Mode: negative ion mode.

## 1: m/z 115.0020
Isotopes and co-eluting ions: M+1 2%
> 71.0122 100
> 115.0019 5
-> [M-H]- of C4H4O4; best candidate, uncertain: Fumaric acid, O=C(O)C=CC(=O)O. This scan alone may not settle the call. tR 1.7 min. Collision energy 30.
Candidates for C4H4O4 [M-H]-, with the chance of each: Fumaric acid, O=C(O)C=CC(=O)O 53%; 5,5-dihydroxyfuran-2-one, O=C1C=CC(O)(O)O1 4%; something else 43%
Peak formulas, by exact mass: 115.0019 C4H3O4- precursor; 71.0122 C3H3O2-

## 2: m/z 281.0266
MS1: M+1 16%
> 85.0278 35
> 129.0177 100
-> Tentative composition C10H10NaO8-. This ion alone may not settle the call. tR 1.8 min. Collision energy 30.
Peak formulas, by exact mass: 129.0177 C5H5O4-; 85.0278 C4H5O2-

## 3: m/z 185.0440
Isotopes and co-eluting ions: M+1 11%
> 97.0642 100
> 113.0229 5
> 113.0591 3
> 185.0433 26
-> Ion C8H9O5-, likely [M-H]- of C8H10O5; structure open. This scan alone may not settle the call. tR 1.9 min. Collision energy 30.
Candidates for C8H10O5 [M-H]-, with the chance of each: 3-(2,6-dioxooxan-3-yl)propanoic acid, O=C(O)CCC1CCC(=O)OC1=O 7%; 7-oxabicyclo[4.1.0]heptane-1,6-dicarboxylic acid, O=C(O)C12CCCCC1(C(=O)O)O2 3%; something else 90%
Peak formulas, by exact mass: 185.0433 C8H9O5- precursor; 113.0229 C5H5O3-; 97.0642 C6H9O-

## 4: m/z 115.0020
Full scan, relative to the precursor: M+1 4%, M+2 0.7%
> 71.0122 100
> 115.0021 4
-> Ion C4H3O4-, likely [M-H]- of C4H4O4; structure open. This scan alone may not settle the call. tR 1.9 min. Collision energy 30.
Candidates for C4H4O4 [M-H]-, with the chance of each: Fumaric acid, O=C(O)C=CC(=O)O 15%; 5,5-dihydroxyfuran-2-one, O=C1C=CC(O)(O)O1 9%; 2-formyl-3-hydroxyprop-2-enoic acid, O=CC(=CO)C(=O)O 7%; 3-hydroxy-4-oxobut-2-enoic acid, O=CC(O)=CC(=O)O 6%; something else 63%
Peak formulas, by exact mass: 115.0021 C4H3O4- precursor; 71.0122 C3H3O2-

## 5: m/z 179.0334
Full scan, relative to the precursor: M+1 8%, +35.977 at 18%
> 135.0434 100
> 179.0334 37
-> Ion C9H7O4-, likely [M-H]- of C9H8O4; structure open. tR 1.9 min. Collision energy 30.
Candidates for C9H8O4 [M-H]-, with the chance of each: Caffeic acid, O=C(O)C=Cc1ccc(O)c(O)c1 34%; 2,3-Dihydroxycinnamic acid, O=C(O)C=Cc1cccc(O)c1O 5%; COC(=O)c1ccc(C(=O)O)cc1 4%; something else 57%
Peak formulas, by exact mass: 179.0334 C9H7O4- precursor; 135.0434 C8H7O2-

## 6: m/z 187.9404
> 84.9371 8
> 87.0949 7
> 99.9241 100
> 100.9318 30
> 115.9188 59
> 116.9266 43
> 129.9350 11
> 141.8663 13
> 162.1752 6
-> Likely inorganic or metal-containing ion. tR 1.9 min. Collision energy 30.

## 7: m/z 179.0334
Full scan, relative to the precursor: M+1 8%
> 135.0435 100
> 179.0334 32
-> Ion C9H7O4-, likely [M-H]- of C9H8O4; structure open. This scan alone may not settle the call. tR 1.9 min. Collision energy 30.
Candidates for C9H8O4 [M-H]-, with the chance of each: Caffeic acid, O=C(O)C=Cc1ccc(O)c(O)c1 28%; 2,3-Dihydroxycinnamic acid, O=C(O)C=Cc1cccc(O)c1O 4%; COC(=O)c1ccc(C(=O)O)cc1 3%; something else 65%
Peak formulas, by exact mass: 179.0334 C9H7O4- precursor; 135.0435 C8H7O2-

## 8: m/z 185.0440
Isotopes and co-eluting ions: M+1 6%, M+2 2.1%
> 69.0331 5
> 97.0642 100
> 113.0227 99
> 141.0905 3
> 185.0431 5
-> Ion C8H9O5-, likely [M-H]- of C8H10O5; structure open. tR 1.9 min. Collision energy 30.
Candidates for C8H10O5 [M-H]-, with the chance of each: 3-(2,6-dioxooxan-3-yl)propanoic acid, O=C(O)CCC1CCC(=O)OC1=O 16%; something else 84%
Peak formulas, by exact mass: 185.0431 C8H9O5- precursor; 113.0227 C5H5O3-; 97.0642 C6H9O-; 69.0331 C4H5O-

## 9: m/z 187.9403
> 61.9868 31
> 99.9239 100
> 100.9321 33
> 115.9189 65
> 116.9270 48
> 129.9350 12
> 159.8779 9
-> Likely inorganic or metal-containing ion. tR 1.9 min. Collision energy 30.

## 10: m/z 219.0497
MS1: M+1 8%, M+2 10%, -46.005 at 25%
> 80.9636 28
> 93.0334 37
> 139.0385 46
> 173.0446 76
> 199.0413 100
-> Tentative composition C8H11O7-. tR 2.0 min. Collision energy 30.
Peak formulas, by exact mass: 173.0446 C7H9O5-; 139.0385 C7H7O3-; 93.0334 C6H5O-

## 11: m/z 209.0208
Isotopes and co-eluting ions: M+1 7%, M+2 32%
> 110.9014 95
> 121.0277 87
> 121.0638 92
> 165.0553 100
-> Ion formula C7H10ClO5-; adduct and structure open. This ion alone may not settle the call. tR 2.0 min. Collision energy 30.

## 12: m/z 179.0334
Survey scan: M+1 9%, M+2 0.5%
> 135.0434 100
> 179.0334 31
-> Ion C9H7O4-, likely [M-H]- of C9H8O4; structure open. This scan alone may not settle the call. tR 2.0 min. Collision energy 30.
Candidates for C9H8O4 [M-H]-, with the chance of each: Caffeic acid, O=C(O)C=Cc1ccc(O)c(O)c1 28%; 2,3-Dihydroxycinnamic acid, O=C(O)C=Cc1cccc(O)c1O 4%; COC(=O)c1ccc(C(=O)O)cc1 3%; something else 65%
Peak formulas, by exact mass: 179.0334 C9H7O4- precursor; 135.0434 C8H7O2-

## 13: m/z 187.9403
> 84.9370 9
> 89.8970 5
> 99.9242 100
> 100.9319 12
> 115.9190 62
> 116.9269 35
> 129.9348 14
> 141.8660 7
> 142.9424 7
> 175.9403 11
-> Likely inorganic or metal-containing ion. tR 2.0 min. Collision energy 30.

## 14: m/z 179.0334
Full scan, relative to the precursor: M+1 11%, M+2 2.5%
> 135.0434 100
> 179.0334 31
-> Ion C9H7O4-, likely [M-H]- of C9H8O4; structure open. This scan alone may not settle the call. tR 2.0 min. Collision energy 30.
Candidates for C9H8O4 [M-H]-, with the chance of each: Caffeic acid, O=C(O)C=Cc1ccc(O)c(O)c1 28%; 2,3-Dihydroxycinnamic acid, O=C(O)C=Cc1cccc(O)c1O 4%; COC(=O)c1ccc(C(=O)O)cc1 3%; something else 65%
Peak formulas, by exact mass: 179.0334 C9H7O4- precursor; 135.0434 C8H7O2-

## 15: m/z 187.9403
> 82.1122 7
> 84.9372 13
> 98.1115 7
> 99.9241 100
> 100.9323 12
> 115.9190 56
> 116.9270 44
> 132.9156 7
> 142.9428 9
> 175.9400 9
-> Likely inorganic or metal-containing ion. tR 2.1 min. Collision energy 30.

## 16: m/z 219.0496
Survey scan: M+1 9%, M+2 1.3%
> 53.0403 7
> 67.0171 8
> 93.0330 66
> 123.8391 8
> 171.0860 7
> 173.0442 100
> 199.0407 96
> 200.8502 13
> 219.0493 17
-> Tentative composition C8H11O7-. tR 2.1 min. Collision energy 30.
Peak formulas, by exact mass: 219.0493 C8H11O7- precursor; 173.0442 C7H9O5-; 93.0330 C6H5O-; 67.0171 C4H3O-; 53.0403 C4H5-

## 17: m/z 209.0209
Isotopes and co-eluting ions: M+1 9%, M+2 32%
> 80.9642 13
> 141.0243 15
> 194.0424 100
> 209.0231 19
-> Ion formula C7H10ClO5-; adduct and structure open. This ion alone may not settle the call. tR 2.1 min. Collision energy 30.

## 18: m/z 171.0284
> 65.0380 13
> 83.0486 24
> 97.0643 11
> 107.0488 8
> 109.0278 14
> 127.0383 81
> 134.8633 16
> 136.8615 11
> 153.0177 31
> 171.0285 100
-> Ion C7H7O5-, likely [M-H]- of C7H8O5; structure open. The spectrum may be mixed. tR 2.1 min. Collision energy 30.
Candidates for C7H8O5 [M-H]-, with the chance of each: 3,4,5-trihydroxycyclohexa-1,3-diene-1-carboxylic acid, O=C(O)C1=CC(O)=C(O)C(O)C1 7%; 3,4-dihydroxy-5-oxocyclohex-3-ene-1-carboxylic acid, O=C1CC(C(=O)O)CC(O)=C1O 7%; 3-dehydroshikimate, O=C(O)C1=CC(=O)C(O)C(O)C1 5%; something else 81%
Peak formulas, by exact mass: 171.0285 C7H7O5- precursor; 153.0177 C7H5O4-; 127.0383 C6H7O3-; 109.0278 C6H5O2-; 83.0486 C5H7O-; 65.0380 C5H5-

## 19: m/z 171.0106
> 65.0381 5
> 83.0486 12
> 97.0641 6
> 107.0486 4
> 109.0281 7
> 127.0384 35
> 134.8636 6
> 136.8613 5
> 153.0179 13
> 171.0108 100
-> [M-H]- of C7H8O3S; best candidate, uncertain: p-Toluenesulfonic acid, Cc1ccc(S(=O)(=O)O)cc1. This scan alone may not settle the call. The spectrum may be mixed. tR 2.1 min. Collision energy 30.
Candidates for C7H8O3S [M-H]-, with the chance of each: p-Toluenesulfonic acid, Cc1ccc(S(=O)(=O)O)cc1 69%; 2-Methylbenzenesulfonic acid, Cc1ccccc1S(=O)(=O)O 8%; 3-methylbenzenesulfonic acid, Cc1cccc(S(=O)(=O)O)c1 5%; something else 18%
Peak formulas, by exact mass: 171.0108 C7H7O3S- precursor; 127.0384 C6H7O3-; 109.0281 C6H5O2-; 107.0486 C7H7O-; 83.0486 C5H7O-; 65.0381 C5H5-

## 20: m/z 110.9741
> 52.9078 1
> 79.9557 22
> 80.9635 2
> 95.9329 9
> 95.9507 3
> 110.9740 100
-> Likely Methyl bisulfate, COS(=O)(=O)O (CH4O4S, [M-H]-). tR 2.1 min. Collision energy 30.
Candidates for CH4O4S [M-H]-, with the chance of each: Methyl bisulfate, COS(=O)(=O)O 78%; something else 22%
Peak formulas, by exact mass: 110.9740 CH3O4S- precursor; 80.9635 HO3S-

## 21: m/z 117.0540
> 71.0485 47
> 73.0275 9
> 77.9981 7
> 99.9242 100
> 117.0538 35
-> Ion formula C5H9O3-; adduct and structure open. The spectrum may be mixed. tR 2.1 min. Collision energy 30.

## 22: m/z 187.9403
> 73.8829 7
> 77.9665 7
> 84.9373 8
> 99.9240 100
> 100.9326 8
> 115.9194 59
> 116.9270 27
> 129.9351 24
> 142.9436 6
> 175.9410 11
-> Likely inorganic or metal-containing ion. tR 2.1 min. Collision energy 30.

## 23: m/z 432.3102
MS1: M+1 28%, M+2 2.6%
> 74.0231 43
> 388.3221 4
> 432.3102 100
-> Likely Glycolithocholic acid, CC(CCC(=O)NCC(=O)O)C1CCC2C3CCC4CC(O)CCC4(C)C3CCC12C or a close isomer (C26H43NO4, [M-H]-). tR 2.1 min. Collision energy 30.
Candidates for C26H43NO4 [M-H]-, with the chance of each: Glycolithocholic acid, CC(CCC(=O)NCC(=O)O)C1CCC2C3CCC4CC(O)CCC4(C)C3CCC12C 49%; CC(CC(O)C(=O)NCC(=O)O)C1CCC2C3CCC4CCCCC4(C)C3CCC12C 4%; something else 47%
Peak formulas, by exact mass: 432.3102 C26H42NO4- precursor; 74.0231 C2H4NO2-

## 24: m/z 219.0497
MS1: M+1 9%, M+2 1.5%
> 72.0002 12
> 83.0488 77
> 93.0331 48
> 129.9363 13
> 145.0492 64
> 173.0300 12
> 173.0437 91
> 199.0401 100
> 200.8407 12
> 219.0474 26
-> Tentative composition C8H11O7-. tR 2.1 min. Collision energy 30.
Peak formulas, by exact mass: 219.0474 C8H11O7- precursor; 173.0437 C7H9O5-; 145.0492 C6H9O4-; 93.0331 C6H5O-; 83.0488 C5H7O-

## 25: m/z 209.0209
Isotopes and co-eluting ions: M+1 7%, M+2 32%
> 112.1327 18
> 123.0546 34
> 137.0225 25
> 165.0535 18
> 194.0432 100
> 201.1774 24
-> Ion formula C7H10ClO5-; adduct and structure open. This ion alone may not settle the call. tR 2.1 min. Collision energy 30.

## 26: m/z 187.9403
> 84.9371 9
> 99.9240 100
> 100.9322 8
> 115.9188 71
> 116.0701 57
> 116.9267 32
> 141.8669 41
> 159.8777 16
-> Likely inorganic or metal-containing ion. tR 2.2 min. Collision energy 30.

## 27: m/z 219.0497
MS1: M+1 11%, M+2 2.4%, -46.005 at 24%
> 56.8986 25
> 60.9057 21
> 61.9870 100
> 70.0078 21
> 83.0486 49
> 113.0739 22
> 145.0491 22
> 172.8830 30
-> Tentative composition C8H11O7-. This scan alone may not settle the call. Much of the strong signal is not assigned to this ion. tR 2.2 min. Collision energy 30.

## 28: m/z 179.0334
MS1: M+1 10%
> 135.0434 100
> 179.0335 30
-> Ion C9H7O4-, likely [M-H]- of C9H8O4; structure open. This scan alone may not settle the call. tR 2.2 min. Collision energy 30.
Candidates for C9H8O4 [M-H]-, with the chance of each: Caffeic acid, O=C(O)C=Cc1ccc(O)c(O)c1 28%; COC(=O)c1ccc(C(=O)O)cc1 5%; 2,3-Dihydroxycinnamic acid, O=C(O)C=Cc1cccc(O)c1O 5%; something else 62%
Peak formulas, by exact mass: 179.0335 C9H7O4- precursor; 135.0434 C8H7O2-

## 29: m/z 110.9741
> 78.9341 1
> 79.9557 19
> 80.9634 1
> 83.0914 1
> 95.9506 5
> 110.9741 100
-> Likely Methyl bisulfate, COS(=O)(=O)O (CH4O4S, [M-H]-). tR 2.2 min. Collision energy 30.
Candidates for CH4O4S [M-H]-, with the chance of each: Methyl bisulfate, COS(=O)(=O)O 81%; something else 19%
Peak formulas, by exact mass: 110.9741 CH3O4S- precursor; 80.9634 HO3S-

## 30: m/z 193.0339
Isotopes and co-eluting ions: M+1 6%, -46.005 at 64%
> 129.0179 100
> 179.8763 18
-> Ion formula C6H9O7-; adduct and structure open. This scan alone may not settle the call. tR 2.2 min. Collision energy 30.
Peak formulas, by exact mass: 129.0179 C5H5O4-

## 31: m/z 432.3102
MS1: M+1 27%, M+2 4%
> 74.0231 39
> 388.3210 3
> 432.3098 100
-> Likely Glycolithocholic acid, CC(CCC(=O)NCC(=O)O)C1CCC2C3CCC4CC(O)CCC4(C)C3CCC12C (C26H43NO4, [M-H]-). tR 2.2 min. Collision energy 30.
Candidates for C26H43NO4 [M-H]-, with the chance of each: Glycolithocholic acid, CC(CCC(=O)NCC(=O)O)C1CCC2C3CCC4CC(O)CCC4(C)C3CCC12C 74%; something else 26%
Peak formulas, by exact mass: 432.3098 C26H42NO4- precursor; 388.3210 C25H42NO2-; 74.0231 C2H4NO2- glycinate

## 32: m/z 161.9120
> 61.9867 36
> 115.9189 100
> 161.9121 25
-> Likely inorganic or metal-containing ion. tR 2.2 min. Collision energy 30.

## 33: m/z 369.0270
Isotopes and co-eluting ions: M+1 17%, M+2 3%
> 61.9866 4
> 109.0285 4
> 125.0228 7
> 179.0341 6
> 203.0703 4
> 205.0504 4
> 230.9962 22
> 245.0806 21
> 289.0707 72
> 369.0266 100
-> Tentatively Catechin 3'-sulfate, O=S(=O)(O)Oc1cc(C2Oc3cc(O)cc(O)c3CC2O)ccc1O or a related isomer (C15H14O9S, [M-H]-). tR 2.2 min. Collision energy 30.
Peak formulas, by exact mass: 369.0266 C15H13O9S- precursor; 289.0707 C15H13O6-; 245.0806 C14H13O4-; 230.9962 C8H7O6S-; 205.0504 C11H9O4-; 203.0703 C12H11O3-; 179.0341 C9H7O4-; 125.0228 C6H5O3-; 109.0285 C6H5O2-

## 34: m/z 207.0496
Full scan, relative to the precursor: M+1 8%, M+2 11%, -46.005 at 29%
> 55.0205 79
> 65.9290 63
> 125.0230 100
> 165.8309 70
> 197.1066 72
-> Ion formula C7H11O7-; adduct and structure open. This scan alone may not settle the call. Much of the strong signal is not assigned to this ion. tR 2.2 min. Collision energy 30.

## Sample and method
Mass spectrometer: Thermo Q Exactive Plus Orbitrap
Preparation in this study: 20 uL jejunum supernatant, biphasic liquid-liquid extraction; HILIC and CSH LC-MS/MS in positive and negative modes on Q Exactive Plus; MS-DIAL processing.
Sample: run type: pooled QC; method: HILIC, negative mode; material: Jejunum
Title: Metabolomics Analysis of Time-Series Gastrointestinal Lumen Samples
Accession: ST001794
